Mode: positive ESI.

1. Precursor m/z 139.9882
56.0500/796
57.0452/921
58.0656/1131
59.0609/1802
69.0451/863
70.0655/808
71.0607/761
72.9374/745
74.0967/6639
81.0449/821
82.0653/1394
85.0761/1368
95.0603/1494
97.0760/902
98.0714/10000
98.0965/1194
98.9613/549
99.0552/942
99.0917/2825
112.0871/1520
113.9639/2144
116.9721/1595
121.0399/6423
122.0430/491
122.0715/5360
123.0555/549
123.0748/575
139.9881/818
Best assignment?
Unassigned. It comes off at 417 s.

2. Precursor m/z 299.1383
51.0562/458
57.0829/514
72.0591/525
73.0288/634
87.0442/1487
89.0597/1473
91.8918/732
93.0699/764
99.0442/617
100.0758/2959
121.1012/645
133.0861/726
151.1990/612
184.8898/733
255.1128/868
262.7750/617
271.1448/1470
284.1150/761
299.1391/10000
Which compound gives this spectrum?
Precursor loses CO to 271.1448. Low-mass fragments fit 100.0758 C5H10NO+, 89.0597 C4H9O2+, 87.0442 C4H7O2+. Possible markers: 89.0597 (polyethylene glycol unit). It comes off at 447 s.

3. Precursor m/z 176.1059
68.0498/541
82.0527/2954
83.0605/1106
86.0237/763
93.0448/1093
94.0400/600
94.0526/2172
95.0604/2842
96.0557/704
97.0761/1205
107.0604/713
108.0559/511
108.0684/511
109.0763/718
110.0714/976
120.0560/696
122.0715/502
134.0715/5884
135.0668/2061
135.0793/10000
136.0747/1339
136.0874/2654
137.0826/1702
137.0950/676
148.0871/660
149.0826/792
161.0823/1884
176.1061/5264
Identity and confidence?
Low-mass fragments fit 136.0874 C7H10N3+, 135.0668 C6H7N4+, 134.0715 C7H8N3+. It comes off at 448 s.

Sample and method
Organism: Homo sapiens
MS platform: Q Exactive
Study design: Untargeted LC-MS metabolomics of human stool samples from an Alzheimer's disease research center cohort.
Material: stool
Study: U19 Stanford ADRC Samples
Keywords: metabolomics, stool samples
